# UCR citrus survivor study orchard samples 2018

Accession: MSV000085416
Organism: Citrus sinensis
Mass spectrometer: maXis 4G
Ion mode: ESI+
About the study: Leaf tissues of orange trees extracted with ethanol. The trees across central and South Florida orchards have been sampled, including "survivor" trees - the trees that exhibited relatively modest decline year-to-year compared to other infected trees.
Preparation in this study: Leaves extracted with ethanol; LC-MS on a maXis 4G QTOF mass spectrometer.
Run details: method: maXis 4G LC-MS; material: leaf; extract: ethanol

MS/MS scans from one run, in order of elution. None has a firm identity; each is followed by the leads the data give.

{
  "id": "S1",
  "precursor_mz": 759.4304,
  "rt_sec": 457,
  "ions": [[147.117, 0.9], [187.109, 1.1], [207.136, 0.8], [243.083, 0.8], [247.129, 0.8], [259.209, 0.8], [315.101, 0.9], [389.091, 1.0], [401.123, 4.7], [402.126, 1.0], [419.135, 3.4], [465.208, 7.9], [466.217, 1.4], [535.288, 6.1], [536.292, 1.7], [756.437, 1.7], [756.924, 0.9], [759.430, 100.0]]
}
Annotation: Ion formula probably C40H64NaO12+. Estimated probability 0.59.
Fragment ions: 759.430 C40H64NaO12+ (precursor) | 465.208 C22H34NaO9+ | 419.135 C21H23O9+ | 247.129 C13H20NaO3+ | 243.083 C9H16NaO6+ | 207.136 C11H20NaO2+ | 187.109 C11H16NaO+ | 147.117 C11H15+

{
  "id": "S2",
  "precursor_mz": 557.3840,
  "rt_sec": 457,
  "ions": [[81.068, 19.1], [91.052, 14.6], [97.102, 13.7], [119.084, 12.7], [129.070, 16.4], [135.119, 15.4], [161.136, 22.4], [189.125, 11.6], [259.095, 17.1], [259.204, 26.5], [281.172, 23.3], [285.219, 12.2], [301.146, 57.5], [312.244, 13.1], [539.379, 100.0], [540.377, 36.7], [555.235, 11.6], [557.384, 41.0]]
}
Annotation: Ion formula probably C34H53O6+.

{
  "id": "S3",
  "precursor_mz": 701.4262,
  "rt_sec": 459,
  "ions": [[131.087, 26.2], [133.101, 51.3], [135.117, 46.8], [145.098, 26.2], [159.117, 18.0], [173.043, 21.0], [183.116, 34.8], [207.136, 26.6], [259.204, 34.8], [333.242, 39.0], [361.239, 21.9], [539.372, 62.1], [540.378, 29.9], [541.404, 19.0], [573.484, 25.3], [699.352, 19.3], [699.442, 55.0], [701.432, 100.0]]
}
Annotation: Neutral losses: C6H10O5 to 539.372. Fragments with one fitting formula: 159.117 C12H15+, 135.117 C10H15+, 133.101 C10H13+.

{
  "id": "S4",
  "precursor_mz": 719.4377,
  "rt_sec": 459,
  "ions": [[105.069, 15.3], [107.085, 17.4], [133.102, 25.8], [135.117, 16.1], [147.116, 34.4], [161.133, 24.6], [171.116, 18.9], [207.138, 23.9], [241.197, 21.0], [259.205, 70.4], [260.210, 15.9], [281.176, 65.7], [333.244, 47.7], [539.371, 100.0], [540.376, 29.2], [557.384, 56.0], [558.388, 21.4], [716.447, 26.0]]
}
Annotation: Ion formula probably C40H63O11+. A better scan would help confirm this. Estimated probability 0.77.
Fragment ions: 557.384 C34H53O6+ | 539.371 C34H51O5+ | 281.176 C16H25O4+ | 259.205 C18H27O+ | 207.138 C13H19O2+ | 171.116 C13H15+ | 161.133 C12H17+ | 135.117 C10H15+ | 133.102 C10H13+ | 107.085 C8H11+ | 105.069 C8H9+
Chance of each structure for C40H62O11 [M+H]+: Hebelomic Acid F, CC(=O)OC1OC(C(C)(C)O)CCC1C1CCC2(C)C3=C(CCC12C)C1(C)CC(OC(=O)CC(C)(O)CC(=O)O)C(OC(C)=O)C(C)(C)C1CC3: 10% | not listed: 90%

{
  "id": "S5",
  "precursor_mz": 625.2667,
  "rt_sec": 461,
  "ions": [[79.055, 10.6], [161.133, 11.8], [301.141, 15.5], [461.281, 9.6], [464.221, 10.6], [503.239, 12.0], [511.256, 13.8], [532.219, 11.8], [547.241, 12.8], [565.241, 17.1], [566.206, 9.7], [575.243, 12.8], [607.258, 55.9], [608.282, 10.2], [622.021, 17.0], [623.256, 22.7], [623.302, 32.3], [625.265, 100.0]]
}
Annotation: Ion formula probably C35H37N4O7+. Estimated probability 0.75.
Fragment ions: 625.265 C35H37N4O7+ (precursor) | 607.258 C35H35N4O6+ (loss of H2O) | 566.206 C33H30N2O7+• | 565.241 C33H33N4O5+ (loss of C2H4O2) | 547.241 C31H35N2O7+ (loss of C4H2N2) | 532.219 C30H32N2O7+• | 503.239 C29H33N3O5+• | 464.221 C31H30NO3+ | 301.141 C13H21N2O6+ | 161.133 C12H17+ | 79.055 C6H7+

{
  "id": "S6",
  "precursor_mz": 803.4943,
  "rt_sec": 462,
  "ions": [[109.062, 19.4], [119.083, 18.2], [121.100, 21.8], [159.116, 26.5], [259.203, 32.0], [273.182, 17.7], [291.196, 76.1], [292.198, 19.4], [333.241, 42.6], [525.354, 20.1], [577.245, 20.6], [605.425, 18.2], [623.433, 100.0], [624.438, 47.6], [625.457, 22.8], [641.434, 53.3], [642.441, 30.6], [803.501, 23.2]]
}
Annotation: Neutral losses: C6H12O6 to 623.433. Fragments with one fitting formula: 121.100 C9H13+.

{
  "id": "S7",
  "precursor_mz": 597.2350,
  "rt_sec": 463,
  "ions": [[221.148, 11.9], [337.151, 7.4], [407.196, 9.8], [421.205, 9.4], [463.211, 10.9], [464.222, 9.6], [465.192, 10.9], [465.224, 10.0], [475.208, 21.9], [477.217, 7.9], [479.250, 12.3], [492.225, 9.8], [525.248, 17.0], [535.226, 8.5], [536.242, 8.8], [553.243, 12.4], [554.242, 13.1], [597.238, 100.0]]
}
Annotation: Neutral losses: CO2 to 553.243, C5H8O4 to 465.192, C6H8O6 to 421.205.

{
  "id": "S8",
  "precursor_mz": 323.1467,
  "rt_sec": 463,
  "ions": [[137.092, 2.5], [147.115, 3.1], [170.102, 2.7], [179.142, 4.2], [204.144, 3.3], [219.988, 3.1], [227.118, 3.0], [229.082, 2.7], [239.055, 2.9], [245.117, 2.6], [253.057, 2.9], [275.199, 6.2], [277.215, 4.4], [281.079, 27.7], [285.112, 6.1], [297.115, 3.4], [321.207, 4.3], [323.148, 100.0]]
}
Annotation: Neutral losses: C6H8O6 to 147.115.

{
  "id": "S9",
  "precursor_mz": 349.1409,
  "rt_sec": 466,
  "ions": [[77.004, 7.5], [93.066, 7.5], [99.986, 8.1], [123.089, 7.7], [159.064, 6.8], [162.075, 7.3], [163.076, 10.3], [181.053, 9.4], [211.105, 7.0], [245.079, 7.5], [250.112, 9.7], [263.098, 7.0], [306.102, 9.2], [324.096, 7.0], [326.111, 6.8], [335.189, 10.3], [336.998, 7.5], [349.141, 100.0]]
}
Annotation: Ion formula probably C20H22NaO4+. A better scan would help confirm this.

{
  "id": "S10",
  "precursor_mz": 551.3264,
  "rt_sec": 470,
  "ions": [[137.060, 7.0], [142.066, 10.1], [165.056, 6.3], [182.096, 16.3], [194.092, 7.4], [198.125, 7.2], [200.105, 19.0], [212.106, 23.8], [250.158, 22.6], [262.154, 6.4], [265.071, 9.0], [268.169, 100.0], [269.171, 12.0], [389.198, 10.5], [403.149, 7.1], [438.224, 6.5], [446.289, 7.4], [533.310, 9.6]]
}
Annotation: Fragments with one fitting formula: 142.066 C10H8N+.

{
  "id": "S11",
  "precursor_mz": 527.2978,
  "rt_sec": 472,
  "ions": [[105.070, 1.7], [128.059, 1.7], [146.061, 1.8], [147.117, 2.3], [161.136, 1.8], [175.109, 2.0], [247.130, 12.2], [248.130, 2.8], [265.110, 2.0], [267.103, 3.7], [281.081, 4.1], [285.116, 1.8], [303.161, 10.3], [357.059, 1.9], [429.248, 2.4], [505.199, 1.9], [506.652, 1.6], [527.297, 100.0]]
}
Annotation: Fragments with one fitting formula: 147.117 C11H15+, 105.070 C8H9+.

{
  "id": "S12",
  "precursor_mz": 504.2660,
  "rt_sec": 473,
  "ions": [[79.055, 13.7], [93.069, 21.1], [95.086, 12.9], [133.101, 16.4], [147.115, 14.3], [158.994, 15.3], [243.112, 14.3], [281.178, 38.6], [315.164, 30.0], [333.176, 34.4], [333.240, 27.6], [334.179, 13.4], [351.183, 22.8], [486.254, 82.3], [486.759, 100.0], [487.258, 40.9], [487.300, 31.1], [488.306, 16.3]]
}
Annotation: Neutral losses: H2O to 486.254. Fragments with one fitting formula: 133.101 C10H13+, 95.086 C7H11+, 93.069 C7H9+.

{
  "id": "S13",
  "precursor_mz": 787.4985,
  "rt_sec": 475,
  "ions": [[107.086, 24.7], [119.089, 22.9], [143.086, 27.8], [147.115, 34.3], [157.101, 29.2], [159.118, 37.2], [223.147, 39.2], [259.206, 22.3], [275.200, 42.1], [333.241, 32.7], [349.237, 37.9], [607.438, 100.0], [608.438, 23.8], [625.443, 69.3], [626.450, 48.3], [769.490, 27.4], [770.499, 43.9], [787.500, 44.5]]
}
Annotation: Neutral losses: H2O to 769.490, C6H10O5 to 625.443, C6H12O6 to 607.438. Fragments with one fitting formula: 157.101 C12H13+, 143.086 C11H11+, 107.086 C8H11+.

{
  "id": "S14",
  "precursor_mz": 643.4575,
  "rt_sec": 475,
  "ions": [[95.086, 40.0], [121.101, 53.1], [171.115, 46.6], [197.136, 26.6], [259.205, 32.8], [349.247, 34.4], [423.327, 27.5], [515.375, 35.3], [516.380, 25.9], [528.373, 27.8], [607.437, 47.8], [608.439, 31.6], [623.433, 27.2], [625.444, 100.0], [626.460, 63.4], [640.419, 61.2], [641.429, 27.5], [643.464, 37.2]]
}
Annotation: Ion formula probably C39H63O7+.

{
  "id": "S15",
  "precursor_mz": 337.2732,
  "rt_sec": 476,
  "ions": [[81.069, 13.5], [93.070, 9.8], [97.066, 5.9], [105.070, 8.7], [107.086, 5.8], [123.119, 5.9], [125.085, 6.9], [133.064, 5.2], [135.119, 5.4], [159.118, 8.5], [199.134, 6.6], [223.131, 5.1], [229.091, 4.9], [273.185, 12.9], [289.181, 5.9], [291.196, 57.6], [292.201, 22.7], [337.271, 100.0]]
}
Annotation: Fragments with one fitting formula: 107.086 C8H11+, 105.070 C8H9+, 93.070 C7H9+, 81.069 C6H9+.

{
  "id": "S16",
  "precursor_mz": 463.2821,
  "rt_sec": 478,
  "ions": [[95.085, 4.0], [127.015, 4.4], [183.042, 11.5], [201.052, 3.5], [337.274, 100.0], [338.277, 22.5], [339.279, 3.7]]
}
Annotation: Tentatively CCCCCC=CCC=CCCCCCCCC(=O)OCC(O)COP(=O)(O)OCC or a related isomer (C23H43O7P, [M+H]+). Estimated probability 0.52.
Fragment ions: 337.274 C21H37O3+ | 183.042 C5H12O5P+ | 127.015 C2H8O4P+ | 95.085 C7H11+
Chance of each structure for C23H43O7P [M+H]+: CCCCCC=CCC=CCCCCCCCC(=O)OCC(O)COP(=O)(O)OCC: 41% | CCCCCC=CCC=CCCCCCCCC(=O)OC(CO)COP(=O)(O)OCC (in silico): 5% | not listed: 54%

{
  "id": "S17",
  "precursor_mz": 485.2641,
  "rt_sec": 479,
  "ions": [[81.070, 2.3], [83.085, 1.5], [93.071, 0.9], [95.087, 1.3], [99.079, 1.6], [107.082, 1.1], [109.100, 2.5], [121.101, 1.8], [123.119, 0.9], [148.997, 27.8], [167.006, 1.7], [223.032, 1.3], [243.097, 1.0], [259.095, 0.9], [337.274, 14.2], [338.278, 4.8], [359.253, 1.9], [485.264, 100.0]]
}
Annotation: Tentatively CCCCCC=CCC=CCCCCCCCC(=O)OCC(O)COP(=O)(O)OCC or a related isomer (C23H43O7P, [M+Na]+). Estimated probability 0.52.
Fragment ions: 485.264 C23H43NaO7P+ (precursor) | 337.274 C21H37O3+ | 148.997 C2H7NaO4P+ | 121.101 C9H13+ | 99.079 C6H11O+ | 83.085 C6H11+ | 81.070 C6H9+
Chance of each structure for C23H43O7P [M+Na]+: CCCCCC=CCC=CCCCCCCCC(=O)OCC(O)COP(=O)(O)OCC: 35% | CCCCCC=CCC=CCCCCCCCC(=O)OCC(O)COP(=O)(OC)OC (in silico): 7% | not listed: 58%

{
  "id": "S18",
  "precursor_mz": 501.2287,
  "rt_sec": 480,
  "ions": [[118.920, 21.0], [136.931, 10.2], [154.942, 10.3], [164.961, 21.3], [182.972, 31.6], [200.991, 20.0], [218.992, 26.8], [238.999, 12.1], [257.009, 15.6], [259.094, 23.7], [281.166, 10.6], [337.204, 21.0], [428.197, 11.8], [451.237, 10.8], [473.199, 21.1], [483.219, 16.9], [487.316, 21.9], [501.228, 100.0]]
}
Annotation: Neutral losses: H2O to 483.219, C2H4 to 473.199.

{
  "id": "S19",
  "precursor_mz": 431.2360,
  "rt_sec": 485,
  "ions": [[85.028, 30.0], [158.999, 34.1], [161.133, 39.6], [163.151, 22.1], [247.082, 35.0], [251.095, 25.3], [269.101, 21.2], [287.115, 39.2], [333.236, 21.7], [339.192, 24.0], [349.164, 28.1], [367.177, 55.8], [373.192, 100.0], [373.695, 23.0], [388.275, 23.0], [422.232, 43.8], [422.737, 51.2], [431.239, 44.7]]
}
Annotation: Fragments with one fitting formula: 161.133 C12H17+, 85.028 C4H5O2+.

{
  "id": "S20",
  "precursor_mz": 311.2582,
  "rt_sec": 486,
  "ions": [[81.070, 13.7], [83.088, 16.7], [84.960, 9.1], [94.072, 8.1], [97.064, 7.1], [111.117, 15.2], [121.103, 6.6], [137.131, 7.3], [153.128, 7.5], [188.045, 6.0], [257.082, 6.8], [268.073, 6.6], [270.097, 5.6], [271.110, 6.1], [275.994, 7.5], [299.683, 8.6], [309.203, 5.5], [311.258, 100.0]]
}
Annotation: Composition C19H35O3+; not identified further.

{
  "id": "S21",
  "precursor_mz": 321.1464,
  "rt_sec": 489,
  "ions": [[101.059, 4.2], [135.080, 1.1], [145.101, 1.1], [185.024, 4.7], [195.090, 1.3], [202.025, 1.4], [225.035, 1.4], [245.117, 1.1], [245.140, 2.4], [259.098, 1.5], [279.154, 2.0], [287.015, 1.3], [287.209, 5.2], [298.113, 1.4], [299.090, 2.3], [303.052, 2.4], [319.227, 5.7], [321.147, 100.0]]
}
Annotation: Ion formula probably C19H22NaO3+. A better scan would help confirm this.

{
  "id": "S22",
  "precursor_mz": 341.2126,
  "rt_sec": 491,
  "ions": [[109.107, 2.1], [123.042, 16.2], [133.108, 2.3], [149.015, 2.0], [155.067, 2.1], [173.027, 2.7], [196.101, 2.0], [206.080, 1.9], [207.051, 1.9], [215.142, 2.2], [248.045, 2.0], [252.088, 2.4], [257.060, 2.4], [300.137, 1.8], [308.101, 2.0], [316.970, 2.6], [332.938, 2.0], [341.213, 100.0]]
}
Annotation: Ion formula probably C22H29O3+. A better scan would help confirm this.

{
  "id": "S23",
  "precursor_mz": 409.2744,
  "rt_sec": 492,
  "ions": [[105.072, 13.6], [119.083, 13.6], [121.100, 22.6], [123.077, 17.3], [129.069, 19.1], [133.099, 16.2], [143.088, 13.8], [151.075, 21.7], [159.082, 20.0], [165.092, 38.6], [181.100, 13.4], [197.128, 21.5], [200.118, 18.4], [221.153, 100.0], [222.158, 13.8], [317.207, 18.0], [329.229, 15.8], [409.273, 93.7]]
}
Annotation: Ion formula probably C27H37O3+.

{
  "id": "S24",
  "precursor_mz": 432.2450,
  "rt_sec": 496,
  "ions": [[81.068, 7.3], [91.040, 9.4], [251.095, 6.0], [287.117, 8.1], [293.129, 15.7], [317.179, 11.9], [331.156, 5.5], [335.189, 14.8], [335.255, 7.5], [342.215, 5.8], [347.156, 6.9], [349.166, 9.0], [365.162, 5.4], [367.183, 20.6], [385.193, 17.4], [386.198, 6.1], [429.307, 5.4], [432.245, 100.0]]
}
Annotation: No annotation.

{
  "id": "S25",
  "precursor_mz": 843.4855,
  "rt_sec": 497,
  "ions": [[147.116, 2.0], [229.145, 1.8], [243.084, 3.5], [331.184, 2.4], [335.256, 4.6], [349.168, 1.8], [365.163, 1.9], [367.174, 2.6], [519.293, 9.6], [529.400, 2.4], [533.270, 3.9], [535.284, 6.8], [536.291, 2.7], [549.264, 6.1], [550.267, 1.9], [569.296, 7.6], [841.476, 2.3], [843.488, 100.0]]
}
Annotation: Ion formula probably C45H72NaO13+. A better scan would help confirm this. Estimated probability 0.64.
Fragment ions: 843.488 C45H72NaO13+ (precursor) | 549.264 C27H42NaO10+ | 533.270 C27H42NaO9+ | 529.400 C35H54NaO2+ | 243.084 C9H16NaO6+
